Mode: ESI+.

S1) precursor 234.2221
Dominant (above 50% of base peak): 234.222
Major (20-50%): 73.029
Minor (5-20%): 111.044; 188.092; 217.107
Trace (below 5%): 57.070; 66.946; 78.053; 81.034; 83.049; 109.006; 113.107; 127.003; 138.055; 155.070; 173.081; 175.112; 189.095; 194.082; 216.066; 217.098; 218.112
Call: By mass alone: 57.070 C4H9+. RT = 4.1 min

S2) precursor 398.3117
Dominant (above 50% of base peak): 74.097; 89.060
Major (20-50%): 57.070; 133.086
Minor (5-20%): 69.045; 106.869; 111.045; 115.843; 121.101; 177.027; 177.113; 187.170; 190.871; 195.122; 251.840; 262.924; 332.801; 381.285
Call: Precursor loses NH3 to 381.285. By mass alone: 133.086 C6H13O3+, 121.101 C9H13+, 111.045 C6H7O2+, 89.060 C4H9O2+, 74.097 C4H12N+, 69.045 C3H5N2+. Often a marker: 133.086 (polyethylene glycol unit), 89.060 (polyethylene glycol unit); isomers are possible. RT = 4.2 min

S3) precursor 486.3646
Dominant (above 50% of base peak): 89.060 [C4H9O2+]; 133.086 [C6H13O3+]
Major (20-50%): 57.070 [C4H9+]
Minor (5-20%): 73.065 [C4H9O+]; 87.044 [C4H7O2+]; 91.892; 99.117 [C7H15+]; 117.091 [C6H13O2+]; 177.112 [C8H17O4+]; 187.169 [C11H23O2+]; 231.196 [C13H27O3+]
Trace (below 5%): 90.977; 109.101 [C8H13+]; 315.906
Call: Tentatively CCCCCCCOCCOCCOCCOCCOCCOCCOCCOCCO (C23H48O9, [M+NH4]+). Class: Organooxygen compounds. (p = 0.52). RT = 4.2 min.
Ranked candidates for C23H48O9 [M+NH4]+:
- CCCCCCCOCCOCCOCCOCCOCCOCCOCCOCCO, p=0.52
- CCC(C)CCCOCCOCCOCCOCCOCCOCCOCCOCCO, p=0.03
- other, p=0.45

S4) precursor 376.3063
Dominant (above 50% of base peak): 295.227 [C18H31O3+]
Major (20-50%): 95.086 [C7H11+]; 277.217 [C18H29O2+]; 296.230
Minor (5-20%): 67.055 [C5H7+]; 69.034 [C4H5O+]; 69.070 [C5H9+]; 74.097; 74.975; 85.065 [C5H9O+]; 85.101 [C6H13+]; 91.891; 93.070 [C7H9+]; 99.080 [C6H11O+]; 109.101 [C8H13+]; 113.060 [C6H9O2+]; 113.096 [C7H13O+]; 121.101 [C9H13+]; 123.117 [C9H15+]; 131.976; 135.117 [C10H15+]; 139.112 [C9H15O+]; 147.117 [C11H15+]; 167.107 [C10H15O2+]; 183.138 [C11H19O2+]; 185.117 [C10H17O3+]; 188.878; 211.133; 217.782; 230.814; 278.219; 326.402; 331.248 [C18H35O5+]; 369.164; 369.189; 373.759
Call: Ion formula probably C20H42NO5+. (p = 0.59). RT = 4.3 min.
Ranked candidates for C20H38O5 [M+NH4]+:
- ethyl 11-(2-butyl-1,3-dioxolan-2-yl)-3-hydroxyundecanoate, CCCCC1(CCCCCCCCC(O)CC(=O)OCC)OCCO1, p=0.07
- ethyl 3-hydroxy-10-(2-pentyl-1,3-dioxolan-2-yl)decanoate, CCCCCC1(CCCCCCCC(O)CC(=O)OCC)OCCO1, p=0.05
- 9,13-dihydroxy-12-ethoxy-10-octadecenoic acid, CCCCCC(O)C(C=CC(O)CCCCCCCC(=O)O)OCC, p=0.05
- other, p=0.83

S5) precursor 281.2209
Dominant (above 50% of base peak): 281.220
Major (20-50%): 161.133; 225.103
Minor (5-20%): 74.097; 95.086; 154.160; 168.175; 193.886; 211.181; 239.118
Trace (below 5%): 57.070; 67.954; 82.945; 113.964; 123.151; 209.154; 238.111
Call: By mass alone: 168.175 C11H22N+, 161.133 C12H17+, 154.160 C10H20N+, 95.086 C7H11+, 74.097 C4H12N+. RT = 4.3 min

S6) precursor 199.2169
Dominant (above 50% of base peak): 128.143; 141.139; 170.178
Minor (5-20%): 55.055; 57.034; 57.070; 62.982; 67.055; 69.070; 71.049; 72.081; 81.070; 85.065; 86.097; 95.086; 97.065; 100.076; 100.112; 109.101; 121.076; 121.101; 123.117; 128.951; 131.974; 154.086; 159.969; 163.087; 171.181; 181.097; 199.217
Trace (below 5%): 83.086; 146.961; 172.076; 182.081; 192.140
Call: Candidate ion formulas, none certain: C12H27N2+ 0.73. The first would be C12H26N2 as [M+H]+. Under C12H27N2+: main product ions: 141.139 C8H17N2+, 128.143 C8H18N+, 109.101 C8H13+, 100.112 C6H14N+, 95.086 C7H11+, 86.097 C5H12N+, 83.086 C6H11+, 81.070 C6H9+, 72.081 C4H10N+, 69.070 C5H9+, 67.055 C5H7+, 57.070 C4H9+, 55.055 C4H7+. RT = 4.3 min

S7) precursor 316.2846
Dominant (above 50% of base peak): 74.097 [C4H12N+]; 87.044 [C4H7O2+]; 256.264 [C16H34NO+]; 316.284 [C18H38NO3+ precursor]
Major (20-50%): 95.086 [C7H11+]; 113.060 [C6H9O2+]
Minor (5-20%): 64.978; 68.020; 69.070 [C5H9+]; 81.070 [C6H9+]; 83.086 [C6H11+]; 85.065 [C5H9O+]; 88.048; 88.938; 90.082; 90.976; 91.891; 97.101 [C7H13+]; 99.080 [C6H11O+]; 102.092 [C5H12NO+]; 104.920; 109.101 [C8H13+]; 113.096 [C7H13O+]; 116.009; 123.081 [C8H11O+]; 123.117 [C9H15+]; 231.139; 255.233 [C16H31O2+]; 257.267; 281.212
Call: Ion formula probably C18H38NO3+. (p = 0.65). RT = 4.3 min

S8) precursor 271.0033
Dominant (above 50% of base peak): 72.045 [C3H6NO+]
Minor (5-20%): 69.070; 81.070 [C6H9+]; 90.977; 91.891; 95.086; 100.076; 109.101; 121.101; 159.021; 225.945; 237.185; 254.248; 271.003 [C10H11N2OS3+ precursor]
Trace (below 5%): 125.096; 210.222
Call: Likely formula C10H10N2OS3 ([M+H]+, ion C10H11N2OS3+). (p = 0.84). RT = 4.3 min.
Ranked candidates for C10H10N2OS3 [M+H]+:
- CN(C)C(=O)SSc1nc2ccccc2s1 (in silico), p=0.20
- other, p=0.80

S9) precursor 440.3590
Dominant (above 50% of base peak): 89.060 [C4H9O2+]; 133.086 [C6H13O3+]; 239.149 [C10H23O6+]
Major (20-50%): 90.977
Minor (5-20%): 69.070 [C5H9+]; 83.086 [C6H11+]; 97.101 [C7H13+]; 111.117 [C8H15+]; 119.053; 151.097 [C6H15O4+]; 158.964; 195.137; 310.206; 415.352
Call: Likely formula C22H46O7 ([M+NH4]+, ion C22H50NO7+). (p = 0.93). RT = 4.4 min.
Ranked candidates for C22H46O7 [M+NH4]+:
- OCCCCCCCCCCCCOCCOCCOCCOCCOCCO, p=0.21
- CCCCCCCCCCC(O)COCCOCCOCCOCCOCCO, p=0.05
- other, p=0.74

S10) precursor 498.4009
Dominant (above 50% of base peak): 89.060 [C4H9O2+]; 133.086 [C6H13O3+]
Major (20-50%): 283.175 [C12H27O7+]
Minor (5-20%): 90.977; 177.112 [C8H17O4+]; 195.123 [C8H19O5+]; 226.952
Trace (below 5%): 87.044 [C4H7O2+]; 151.097 [C6H15O4+]; 239.149 [C10H23O6+]; 284.178
Call: Ion formula probably C25H56NO8+. (p = 0.67). RT = 4.5 min.
Ranked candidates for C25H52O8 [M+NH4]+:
- OCCCCCCCCCCCCCOCCOCCOCCOCCOCCOCCO (in silico), p=0.09
- CCCCCCCCCCCC(O)COCCOCCOCCOCCOCCOCCO (in silico), p=0.03
- other, p=0.88

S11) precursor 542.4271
Dominant (above 50% of base peak): 89.060 [C4H9O2+]
Major (20-50%): 133.086 [C6H13O3+]; 327.202 [C14H31O8+]
Minor (5-20%): 151.097 [C6H15O4+]; 177.112 [C8H17O4+]; 195.123 [C8H19O5+]; 239.149 [C10H23O6+]
Trace (below 5%): 87.044 [C4H7O2+]
Call: Likely formula C27H56O9 ([M+NH4]+, ion C27H60NO9+). (p = 0.82). RT = 4.5 min.
Ranked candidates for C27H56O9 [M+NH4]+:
- CCCCCCCCCCCOCCOCCOCCOCCOCCOCCOCCOCCO, p=0.13
- other, p=0.87

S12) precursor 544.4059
Dominant (above 50% of base peak): 89.060 [C4H9O2+]; 133.086 [C6H13O3+]
Major (20-50%): 71.086 [C5H11+]
Minor (5-20%): 57.070 [C4H9+]; 87.044 [C4H7O2+]; 91.891; 117.091 [C6H13O2+]; 157.159 [C10H21O+]; 177.112 [C8H17O4+]; 285.243 [C17H33O3+]
Trace (below 5%): 73.065 [C4H9O+]; 182.804; 329.838; 348.211; 363.810; 378.446; 494.881; 499.848
Call: Tentatively CCCCCCCCOCCOCCOCCOCCOCCOCCOCCOCCOCCO (C26H54O10, [M+NH4]+). Class: Organooxygen compounds. (p = 0.55). RT = 4.6 min.
Ranked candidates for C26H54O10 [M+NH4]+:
- CCCCCCCCOCCOCCOCCOCCOCCOCCOCCOCCOCCO, p=0.55
- CCCCC(CC)COCCOCCOCCOCCOCCOCCOCCOCCOCCO, p=0.07
- other, p=0.38

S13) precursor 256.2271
Dominant (above 50% of base peak): 83.086 [C6H11+]; 95.086 [C7H11+]; 97.101 [C7H13+]; 109.101 [C8H13+]; 240.096
Major (20-50%): 55.055 [C4H7+]; 67.055 [C5H7+]; 69.070 [C5H9+]; 81.070 [C6H9+]; 93.070 [C7H9+]; 119.086 [C9H11+]; 120.987; 121.101 [C9H13+]; 123.081 [C8H11O+]; 135.117 [C10H15+]; 137.133 [C10H17+]; 203.180 [C15H23+]; 221.190 [C15H25O+]; 223.169; 256.228 [C15H30NO2+ precursor]
Minor (5-20%): 57.070 [C4H9+]; 83.049 [C5H7O+]; 93.006; 97.065 [C6H9O+]; 107.085 [C8H11+]; 123.117 [C9H15+]; 133.102 [C10H13+]; 139.112 [C9H15O+]; 151.111; 175.149 [C13H19+]; 198.225; 207.204; 239.201 [C15H27O2+]; 246.933; 247.998
Call: Likely formula C15H26O2 ([M+NH4]+, ion C15H30NO2+). (p = 0.89). RT = 4.6 min

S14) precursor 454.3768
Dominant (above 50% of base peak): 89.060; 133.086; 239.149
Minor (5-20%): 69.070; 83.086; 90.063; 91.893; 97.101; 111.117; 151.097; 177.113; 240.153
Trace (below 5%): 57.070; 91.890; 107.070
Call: By mass alone: 151.097 C6H15O4+, 133.086 C6H13O3+, 111.117 C8H15+, 97.101 C7H13+, 89.060 C4H9O2+, 83.086 C6H11+, 69.070 C5H9+. Often a marker: 133.086 (polyethylene glycol unit), 89.060 (polyethylene glycol unit); isomers are possible. RT = 4.7 min

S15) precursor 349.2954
Dominant (above 50% of base peak): 89.060; 151.097 [C6H15O4+]
Major (20-50%): 69.070 [C5H9+]; 83.086 [C6H11+]; 97.101 [C7H13+]; 111.117 [C8H15+]; 133.086
Minor (5-20%): 55.055 [C4H7+]; 57.070 [C4H9+]; 71.086 [C5H11+]; 74.097; 82.945; 85.020; 85.101 [C6H13+]; 90.977; 91.890; 91.893; 95.085 [C7H11+]; 107.070 [C4H11O3+]; 109.101 [C8H13+]; 125.133 [C9H17+]; 135.118 [C10H15+]; 152.100; 183.174 [C12H23O+]; 199.169; 315.134; 340.779
Call: [M+H]+ of C19H40O5; a weak lead is 2-[2-[2-(2-undecoxyethoxy)ethoxy]ethoxy]ethanol, CCCCCCCCCCCOCCOCCOCCOCCO or something close to it. (p = 0.51). RT = 4.7 min

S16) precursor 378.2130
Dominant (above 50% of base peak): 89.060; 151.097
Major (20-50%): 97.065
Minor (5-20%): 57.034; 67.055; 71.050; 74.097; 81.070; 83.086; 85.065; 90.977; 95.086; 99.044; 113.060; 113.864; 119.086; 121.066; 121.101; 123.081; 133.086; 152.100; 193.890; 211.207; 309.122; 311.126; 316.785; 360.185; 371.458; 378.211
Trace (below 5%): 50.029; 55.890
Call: Candidate ion formulas, none certain: C17H32NO8+ 0.70. Under C17H32NO8+: assigned ions: 211.207 C14H27O+, 151.097 C6H15O4+, 133.086 C6H13O3+, 123.081 C8H11O+, 121.101 C9H13+, 119.086 C9H11+, 113.060 C6H9O2+, 99.044 C5H7O2+, 97.065 C6H9O+, 95.086 C7H11+, 89.060 C4H9O2+, 85.065 C5H9O+, 83.086 C6H11+, 81.070 C6H9+, 71.050 C4H7O+, 67.055 C5H7+, 57.034 C3H5O+. RT = 4.8 min

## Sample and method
Sample origin: Homo sapiens
Mass spectrometer: Q Exactive
Material: human milk
Keywords: Human milk, Breastmilk
